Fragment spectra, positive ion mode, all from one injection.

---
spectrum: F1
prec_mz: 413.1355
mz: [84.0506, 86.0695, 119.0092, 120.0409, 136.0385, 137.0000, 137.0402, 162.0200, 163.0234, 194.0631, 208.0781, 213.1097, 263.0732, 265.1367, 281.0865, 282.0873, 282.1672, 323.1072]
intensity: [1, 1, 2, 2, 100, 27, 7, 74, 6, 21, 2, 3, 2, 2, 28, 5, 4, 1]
Ranked ion formulas (unconfirmed): C16H26N2NaO7S+, score 0.10. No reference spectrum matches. It comes off at 134 s.

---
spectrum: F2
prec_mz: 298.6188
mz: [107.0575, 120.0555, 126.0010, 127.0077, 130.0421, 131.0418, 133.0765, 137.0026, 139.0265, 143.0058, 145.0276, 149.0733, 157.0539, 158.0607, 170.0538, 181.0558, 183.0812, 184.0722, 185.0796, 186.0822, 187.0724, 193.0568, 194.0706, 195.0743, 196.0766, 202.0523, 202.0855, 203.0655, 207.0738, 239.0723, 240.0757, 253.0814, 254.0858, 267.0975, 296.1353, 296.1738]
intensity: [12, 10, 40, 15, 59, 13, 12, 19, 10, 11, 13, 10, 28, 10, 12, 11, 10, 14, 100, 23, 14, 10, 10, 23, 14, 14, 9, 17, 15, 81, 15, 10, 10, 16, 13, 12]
No formula scored well. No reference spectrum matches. It comes off at 174 s.

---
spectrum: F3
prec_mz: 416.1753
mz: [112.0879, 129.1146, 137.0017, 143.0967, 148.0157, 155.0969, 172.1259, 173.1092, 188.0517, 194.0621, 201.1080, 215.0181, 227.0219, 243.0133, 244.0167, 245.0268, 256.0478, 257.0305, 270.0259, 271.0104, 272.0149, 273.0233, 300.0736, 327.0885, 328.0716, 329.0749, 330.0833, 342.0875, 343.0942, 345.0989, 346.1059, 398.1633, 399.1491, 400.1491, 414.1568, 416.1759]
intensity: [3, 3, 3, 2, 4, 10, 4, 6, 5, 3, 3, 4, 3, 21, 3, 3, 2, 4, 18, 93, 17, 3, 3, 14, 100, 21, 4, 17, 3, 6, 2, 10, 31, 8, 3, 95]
Precursor loses NH3 to 399.1491, H2O to 398.1633. No formula scored well. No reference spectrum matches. It comes off at 56 s.

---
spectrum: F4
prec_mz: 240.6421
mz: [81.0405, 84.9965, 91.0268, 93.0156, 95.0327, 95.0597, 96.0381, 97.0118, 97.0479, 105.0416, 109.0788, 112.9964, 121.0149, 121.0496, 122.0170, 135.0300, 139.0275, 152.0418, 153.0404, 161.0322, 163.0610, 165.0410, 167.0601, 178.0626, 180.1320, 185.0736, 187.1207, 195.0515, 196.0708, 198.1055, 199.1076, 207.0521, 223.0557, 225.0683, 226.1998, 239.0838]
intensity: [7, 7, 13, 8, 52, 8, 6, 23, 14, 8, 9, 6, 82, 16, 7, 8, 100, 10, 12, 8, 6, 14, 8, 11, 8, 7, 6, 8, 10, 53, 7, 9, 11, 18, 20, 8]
No formula scored well. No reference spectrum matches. It comes off at 240 s.

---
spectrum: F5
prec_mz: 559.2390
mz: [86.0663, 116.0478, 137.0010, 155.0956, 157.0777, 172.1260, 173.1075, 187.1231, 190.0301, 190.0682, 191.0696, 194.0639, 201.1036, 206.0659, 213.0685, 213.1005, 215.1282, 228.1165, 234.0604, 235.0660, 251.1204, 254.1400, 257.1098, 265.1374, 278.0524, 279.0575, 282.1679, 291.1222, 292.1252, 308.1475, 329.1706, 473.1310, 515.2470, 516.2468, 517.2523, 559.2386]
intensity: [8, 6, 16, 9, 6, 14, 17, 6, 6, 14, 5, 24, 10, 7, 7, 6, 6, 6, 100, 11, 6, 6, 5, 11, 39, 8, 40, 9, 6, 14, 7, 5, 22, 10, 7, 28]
Precursor loses CO2 to 515.2470. Low-mass fragments fit 173.1075 C11H13N2+. No formula scored well. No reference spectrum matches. It comes off at 146 s.

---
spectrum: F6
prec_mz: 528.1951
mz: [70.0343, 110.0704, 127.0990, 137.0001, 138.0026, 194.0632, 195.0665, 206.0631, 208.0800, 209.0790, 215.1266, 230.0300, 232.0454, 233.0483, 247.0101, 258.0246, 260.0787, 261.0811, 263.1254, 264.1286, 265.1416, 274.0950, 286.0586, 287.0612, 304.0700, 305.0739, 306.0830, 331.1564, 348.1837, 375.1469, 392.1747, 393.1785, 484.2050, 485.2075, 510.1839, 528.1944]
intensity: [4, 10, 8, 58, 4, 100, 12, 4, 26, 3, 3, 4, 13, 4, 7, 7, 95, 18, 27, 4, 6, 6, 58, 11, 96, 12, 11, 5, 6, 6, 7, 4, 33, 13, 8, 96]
Precursor loses CO2 to 484.2050. Low-mass fragments fit 110.0704 C5H8N3+. No formula scored well. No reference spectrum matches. It comes off at 144 s.

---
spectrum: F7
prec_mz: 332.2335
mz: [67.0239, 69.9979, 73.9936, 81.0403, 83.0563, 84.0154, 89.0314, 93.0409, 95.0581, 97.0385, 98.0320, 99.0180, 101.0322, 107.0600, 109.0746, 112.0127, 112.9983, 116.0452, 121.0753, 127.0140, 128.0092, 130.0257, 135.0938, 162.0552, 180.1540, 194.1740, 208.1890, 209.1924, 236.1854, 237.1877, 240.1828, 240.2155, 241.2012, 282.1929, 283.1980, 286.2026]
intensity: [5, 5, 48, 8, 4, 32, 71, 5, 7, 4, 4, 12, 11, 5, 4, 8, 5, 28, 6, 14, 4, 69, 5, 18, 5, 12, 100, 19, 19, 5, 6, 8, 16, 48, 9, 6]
Low-mass fragments fit 121.0753 C7H9N2+, 99.0180 C3H3N2O2+. No formula scored well. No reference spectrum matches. It comes off at 245 s.

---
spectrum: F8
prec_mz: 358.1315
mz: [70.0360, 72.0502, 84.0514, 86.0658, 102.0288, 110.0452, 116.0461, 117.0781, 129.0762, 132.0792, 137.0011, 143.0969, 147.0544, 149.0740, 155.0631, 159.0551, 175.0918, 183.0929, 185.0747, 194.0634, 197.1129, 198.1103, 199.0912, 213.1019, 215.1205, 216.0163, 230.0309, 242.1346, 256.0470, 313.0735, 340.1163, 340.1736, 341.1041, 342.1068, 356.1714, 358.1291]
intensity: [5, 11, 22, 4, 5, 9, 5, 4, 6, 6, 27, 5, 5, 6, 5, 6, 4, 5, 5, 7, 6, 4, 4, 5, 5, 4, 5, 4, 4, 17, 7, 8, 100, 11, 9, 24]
Precursor loses NH3 to 341.1041, C2H7N to 313.0735. No formula scored well. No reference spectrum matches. It comes off at 152 s.

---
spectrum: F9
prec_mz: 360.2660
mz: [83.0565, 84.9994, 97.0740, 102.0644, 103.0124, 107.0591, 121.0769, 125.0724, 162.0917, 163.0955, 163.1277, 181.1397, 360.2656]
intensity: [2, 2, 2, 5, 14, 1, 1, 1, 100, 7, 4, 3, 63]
Likely formula C21H33N3O2 ([M+H]+, ion C21H34N3O2+). Likely class: Indoles and derivatives. Confidence 0.75. It comes off at 250 s.
Candidates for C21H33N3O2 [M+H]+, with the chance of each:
- eptastigmine, CCCCCCCNC(=O)Oc1ccc2c(c1)C1(C)CCN(C)C1N2C 36%
- none of these 64%
Peak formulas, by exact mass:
- 162.0917 C10H12NO+
- 360.2656 precursor

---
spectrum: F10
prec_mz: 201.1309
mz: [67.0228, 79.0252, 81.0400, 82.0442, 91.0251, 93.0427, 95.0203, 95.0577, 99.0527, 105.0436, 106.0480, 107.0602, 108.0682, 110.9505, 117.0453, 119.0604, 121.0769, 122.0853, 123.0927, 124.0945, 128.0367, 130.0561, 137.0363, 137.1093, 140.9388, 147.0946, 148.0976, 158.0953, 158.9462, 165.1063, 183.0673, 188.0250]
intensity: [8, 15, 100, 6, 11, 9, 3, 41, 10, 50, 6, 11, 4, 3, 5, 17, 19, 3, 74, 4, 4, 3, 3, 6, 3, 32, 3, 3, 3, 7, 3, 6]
No formula scored well. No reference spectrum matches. It comes off at 192 s.

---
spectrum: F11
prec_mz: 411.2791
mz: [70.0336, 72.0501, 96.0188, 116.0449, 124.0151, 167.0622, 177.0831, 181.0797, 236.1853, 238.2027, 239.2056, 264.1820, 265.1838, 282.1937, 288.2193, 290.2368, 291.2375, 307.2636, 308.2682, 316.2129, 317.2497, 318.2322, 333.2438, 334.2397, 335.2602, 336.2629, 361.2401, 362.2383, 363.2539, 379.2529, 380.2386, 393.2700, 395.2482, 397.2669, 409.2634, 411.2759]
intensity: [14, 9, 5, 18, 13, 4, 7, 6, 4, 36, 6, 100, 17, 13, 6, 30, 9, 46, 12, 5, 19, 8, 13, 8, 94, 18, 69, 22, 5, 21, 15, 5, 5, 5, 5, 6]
Precursor loses CH4O to 379.2529. Low-mass fragments fit 96.0188 C3H2N3O+. No formula scored well. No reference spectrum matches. It comes off at 248 s.

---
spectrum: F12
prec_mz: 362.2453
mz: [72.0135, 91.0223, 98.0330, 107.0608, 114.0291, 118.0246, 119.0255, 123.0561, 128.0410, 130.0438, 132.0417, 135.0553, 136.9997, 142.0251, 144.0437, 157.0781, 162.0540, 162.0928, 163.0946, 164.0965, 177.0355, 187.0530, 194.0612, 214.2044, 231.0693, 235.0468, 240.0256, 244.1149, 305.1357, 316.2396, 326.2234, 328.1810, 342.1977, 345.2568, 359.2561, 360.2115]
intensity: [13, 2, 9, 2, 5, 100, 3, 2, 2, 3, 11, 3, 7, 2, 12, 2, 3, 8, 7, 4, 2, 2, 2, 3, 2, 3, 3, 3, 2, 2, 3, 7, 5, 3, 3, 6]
Ranked ion formulas (unconfirmed): C20H32N3O3+, score 0.22. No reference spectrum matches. It comes off at 237 s.

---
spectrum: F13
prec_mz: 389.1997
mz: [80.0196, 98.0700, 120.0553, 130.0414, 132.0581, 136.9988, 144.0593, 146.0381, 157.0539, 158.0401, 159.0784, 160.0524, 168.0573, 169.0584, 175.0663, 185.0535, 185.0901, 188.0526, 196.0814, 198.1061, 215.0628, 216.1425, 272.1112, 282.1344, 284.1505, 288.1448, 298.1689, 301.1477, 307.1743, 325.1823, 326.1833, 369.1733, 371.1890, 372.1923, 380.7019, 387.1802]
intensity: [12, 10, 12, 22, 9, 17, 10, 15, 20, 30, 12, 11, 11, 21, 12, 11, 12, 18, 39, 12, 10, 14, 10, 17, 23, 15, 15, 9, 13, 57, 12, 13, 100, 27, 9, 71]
Precursor loses H2O to 371.1890, CH2O2 + H2O to 325.1823. Low-mass fragments fit 120.0553 C6H6N3+. No formula scored well. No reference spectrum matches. It comes off at 189 s.

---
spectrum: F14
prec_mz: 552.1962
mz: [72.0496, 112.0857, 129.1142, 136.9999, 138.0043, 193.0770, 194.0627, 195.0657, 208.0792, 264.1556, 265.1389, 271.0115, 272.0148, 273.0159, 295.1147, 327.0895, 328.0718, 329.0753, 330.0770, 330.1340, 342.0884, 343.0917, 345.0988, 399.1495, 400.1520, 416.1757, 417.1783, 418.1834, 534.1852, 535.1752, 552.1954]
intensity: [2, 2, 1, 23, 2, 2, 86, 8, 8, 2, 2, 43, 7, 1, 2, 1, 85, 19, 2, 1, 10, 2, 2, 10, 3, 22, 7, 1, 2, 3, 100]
Ranked ion formulas (unconfirmed): C26H29F3N3O7+, score 0.18. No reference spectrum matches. It comes off at 167 s.

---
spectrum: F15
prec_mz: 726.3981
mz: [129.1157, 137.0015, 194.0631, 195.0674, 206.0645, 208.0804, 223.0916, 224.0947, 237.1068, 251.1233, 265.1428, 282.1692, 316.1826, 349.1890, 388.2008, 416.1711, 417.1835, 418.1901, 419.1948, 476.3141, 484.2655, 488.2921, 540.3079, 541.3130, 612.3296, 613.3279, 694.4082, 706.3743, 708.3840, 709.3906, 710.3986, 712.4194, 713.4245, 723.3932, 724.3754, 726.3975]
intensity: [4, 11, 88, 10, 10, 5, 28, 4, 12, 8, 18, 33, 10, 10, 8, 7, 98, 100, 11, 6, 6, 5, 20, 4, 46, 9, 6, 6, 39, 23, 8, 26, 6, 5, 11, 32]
Precursor loses H2O to 708.3840. No formula scored well. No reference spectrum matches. It comes off at 216 s.

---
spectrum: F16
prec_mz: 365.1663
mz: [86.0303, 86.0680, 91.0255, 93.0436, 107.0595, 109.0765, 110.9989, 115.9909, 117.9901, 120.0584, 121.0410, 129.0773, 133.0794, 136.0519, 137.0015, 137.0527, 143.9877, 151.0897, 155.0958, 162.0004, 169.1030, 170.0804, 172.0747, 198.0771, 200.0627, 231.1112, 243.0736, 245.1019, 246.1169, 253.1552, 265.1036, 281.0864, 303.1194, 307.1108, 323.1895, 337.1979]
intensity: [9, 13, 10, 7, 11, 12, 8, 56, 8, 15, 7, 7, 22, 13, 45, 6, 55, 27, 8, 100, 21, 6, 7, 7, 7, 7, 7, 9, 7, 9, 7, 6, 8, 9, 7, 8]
Low-mass fragments fit 109.0765 C6H9N2+, 107.0595 C6H7N2+. No formula scored well. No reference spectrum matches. It comes off at 162 s.

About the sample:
Organism: Ramaria flavobrunnescens var. aromatica
Instrument: impact HD
Study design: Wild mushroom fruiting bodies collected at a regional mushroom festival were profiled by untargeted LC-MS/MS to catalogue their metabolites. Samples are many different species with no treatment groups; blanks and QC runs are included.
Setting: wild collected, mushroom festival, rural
Extract: methanol
Material: mushroom fruiting body tissue
Title: Mount Pisgah Mushrooms 2019 Samples
